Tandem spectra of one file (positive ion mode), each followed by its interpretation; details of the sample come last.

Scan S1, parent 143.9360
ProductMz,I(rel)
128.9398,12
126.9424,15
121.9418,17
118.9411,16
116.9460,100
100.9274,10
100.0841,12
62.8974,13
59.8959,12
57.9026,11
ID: Likely inorganic or metal-containing ion. (p = 0.80). It comes off at 12.3 min.

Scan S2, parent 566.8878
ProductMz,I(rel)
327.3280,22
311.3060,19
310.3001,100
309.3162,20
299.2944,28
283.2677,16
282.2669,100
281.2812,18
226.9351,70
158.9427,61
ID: Likely inorganic or metal-containing ion. A better scan would help confirm this. (p = 0.78). It comes off at 11.3 min.

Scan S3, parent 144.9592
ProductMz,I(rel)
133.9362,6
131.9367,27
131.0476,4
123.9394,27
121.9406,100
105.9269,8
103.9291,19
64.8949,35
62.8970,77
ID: Likely inorganic or metal-containing ion. (p = 0.80). It comes off at 12.2 min.

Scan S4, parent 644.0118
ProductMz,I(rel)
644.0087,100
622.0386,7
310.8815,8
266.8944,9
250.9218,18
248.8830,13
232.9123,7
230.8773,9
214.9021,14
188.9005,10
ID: Likely inorganic or metal-containing ion. A better scan would help confirm this. (p = 0.78). It comes off at 12.4 min.

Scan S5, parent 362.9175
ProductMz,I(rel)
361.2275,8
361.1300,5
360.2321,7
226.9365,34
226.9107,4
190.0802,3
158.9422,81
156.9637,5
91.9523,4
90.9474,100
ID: Likely inorganic or metal-containing ion. (p = 0.80). It comes off at 10.9 min.

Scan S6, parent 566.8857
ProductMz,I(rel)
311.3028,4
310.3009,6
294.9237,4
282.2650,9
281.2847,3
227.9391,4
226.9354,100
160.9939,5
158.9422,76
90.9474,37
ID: Likely inorganic or metal-containing ion. (p = 0.80). It comes off at 11.8 min.

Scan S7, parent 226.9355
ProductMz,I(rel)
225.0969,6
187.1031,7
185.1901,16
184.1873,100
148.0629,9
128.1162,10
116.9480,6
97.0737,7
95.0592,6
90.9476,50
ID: Likely inorganic or metal-containing ion. A better scan would help confirm this. (p = 0.67). It comes off at 12.2 min.

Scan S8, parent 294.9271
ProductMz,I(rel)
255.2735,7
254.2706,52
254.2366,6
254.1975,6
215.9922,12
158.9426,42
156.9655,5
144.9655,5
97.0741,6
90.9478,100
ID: Likely inorganic or metal-containing ion. (p = 0.80). It comes off at 12.1 min.

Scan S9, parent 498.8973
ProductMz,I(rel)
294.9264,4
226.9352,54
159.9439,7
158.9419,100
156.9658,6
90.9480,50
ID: Likely inorganic or metal-containing ion. (p = 0.80). It comes off at 11.6 min.

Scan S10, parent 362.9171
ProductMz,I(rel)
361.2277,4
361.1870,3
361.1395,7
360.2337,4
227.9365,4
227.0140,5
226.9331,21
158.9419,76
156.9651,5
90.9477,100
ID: Likely inorganic or metal-containing ion. (p = 0.80). It comes off at 11.6 min.

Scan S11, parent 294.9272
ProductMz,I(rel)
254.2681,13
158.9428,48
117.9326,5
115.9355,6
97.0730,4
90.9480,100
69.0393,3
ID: Likely inorganic or metal-containing ion. (p = 0.80). It comes off at 10.8 min.

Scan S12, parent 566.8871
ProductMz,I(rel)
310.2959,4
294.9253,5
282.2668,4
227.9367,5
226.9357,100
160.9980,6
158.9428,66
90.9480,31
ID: Likely inorganic or metal-containing ion. (p = 0.80). It comes off at 10.6 min.

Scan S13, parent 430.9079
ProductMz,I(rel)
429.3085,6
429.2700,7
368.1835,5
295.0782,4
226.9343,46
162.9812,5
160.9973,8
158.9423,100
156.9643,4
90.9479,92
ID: Likely inorganic or metal-containing ion. (p = 0.80). It comes off at 11.4 min.

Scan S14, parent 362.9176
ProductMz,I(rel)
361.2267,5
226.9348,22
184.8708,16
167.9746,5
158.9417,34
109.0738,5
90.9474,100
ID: Likely inorganic or metal-containing ion. (p = 0.80). It comes off at 12.2 min.

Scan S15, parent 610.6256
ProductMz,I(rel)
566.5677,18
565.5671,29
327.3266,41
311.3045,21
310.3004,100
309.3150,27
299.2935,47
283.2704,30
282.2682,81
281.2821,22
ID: Neutral losses: C2H7N to 565.5671. Candidate ion formulas, none certain: C38H80N3O2+ 0.35. It comes off at 11.3 min.

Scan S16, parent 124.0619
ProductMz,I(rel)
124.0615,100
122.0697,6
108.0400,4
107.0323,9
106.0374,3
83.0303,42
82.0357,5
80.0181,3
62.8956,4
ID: Best ion formula, uncertain: C4H6N5+. Possibly formed in the source. It comes off at 12.2 min.

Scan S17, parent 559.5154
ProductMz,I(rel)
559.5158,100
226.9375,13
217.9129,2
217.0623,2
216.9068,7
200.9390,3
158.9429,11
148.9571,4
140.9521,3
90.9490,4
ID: Likely inorganic or metal-containing ion. (p = 0.80). It comes off at 10.9 min.

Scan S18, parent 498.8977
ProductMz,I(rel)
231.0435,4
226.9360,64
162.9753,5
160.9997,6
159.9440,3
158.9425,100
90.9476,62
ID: Likely inorganic or metal-containing ion. (p = 0.80). It comes off at 11.0 min.

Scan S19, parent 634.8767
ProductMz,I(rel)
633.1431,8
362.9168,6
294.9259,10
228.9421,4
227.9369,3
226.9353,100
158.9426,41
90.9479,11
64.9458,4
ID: Likely inorganic or metal-containing ion. (p = 0.80). It comes off at 11.7 min.

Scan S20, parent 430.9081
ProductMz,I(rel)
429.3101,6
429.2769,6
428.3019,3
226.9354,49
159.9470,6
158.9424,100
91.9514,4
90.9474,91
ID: Likely inorganic or metal-containing ion. (p = 0.80). It comes off at 10.8 min.

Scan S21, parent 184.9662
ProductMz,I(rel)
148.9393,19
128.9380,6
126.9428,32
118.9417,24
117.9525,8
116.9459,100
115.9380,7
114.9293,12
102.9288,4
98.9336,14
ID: Likely inorganic or metal-containing ion. (p = 0.80). It comes off at 12.3 min.

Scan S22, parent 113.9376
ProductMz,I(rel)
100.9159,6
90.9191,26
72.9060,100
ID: Likely inorganic or metal-containing ion. (p = 0.80). It comes off at 12.5 min.

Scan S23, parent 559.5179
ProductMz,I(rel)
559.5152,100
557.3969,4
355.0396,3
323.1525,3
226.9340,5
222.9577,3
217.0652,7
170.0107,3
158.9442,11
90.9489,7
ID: Likely inorganic or metal-containing ion. A better scan would help confirm this. (p = 0.78). It comes off at 11.9 min.

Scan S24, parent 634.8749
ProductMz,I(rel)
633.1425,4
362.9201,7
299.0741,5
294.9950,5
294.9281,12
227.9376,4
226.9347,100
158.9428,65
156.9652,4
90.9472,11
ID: Likely inorganic or metal-containing ion. (p = 0.80). It comes off at 11.0 min.

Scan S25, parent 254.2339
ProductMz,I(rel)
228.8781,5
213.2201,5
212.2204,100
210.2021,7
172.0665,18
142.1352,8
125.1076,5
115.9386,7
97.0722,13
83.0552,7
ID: Neutral losses: C2H2O to 212.2204. It comes off at 12.3 min.

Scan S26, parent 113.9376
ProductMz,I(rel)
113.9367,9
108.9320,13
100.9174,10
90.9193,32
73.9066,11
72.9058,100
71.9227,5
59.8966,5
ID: Likely inorganic or metal-containing ion. (p = 0.80). It comes off at 12.5 min.

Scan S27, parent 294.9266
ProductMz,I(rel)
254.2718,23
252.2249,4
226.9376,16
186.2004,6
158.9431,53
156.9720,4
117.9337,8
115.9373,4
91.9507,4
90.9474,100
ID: Likely inorganic or metal-containing ion. (p = 0.80). It comes off at 11.6 min.

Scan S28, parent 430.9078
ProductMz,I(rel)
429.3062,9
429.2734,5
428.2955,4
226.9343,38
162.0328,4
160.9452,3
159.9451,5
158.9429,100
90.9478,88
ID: Likely inorganic or metal-containing ion. (p = 0.80). It comes off at 12.0 min.

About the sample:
Species: Cyanobacteria
Mass spectrometer: maXis
Method: C18 reversed phase, ESI, maXis Q-TOF
Dataset: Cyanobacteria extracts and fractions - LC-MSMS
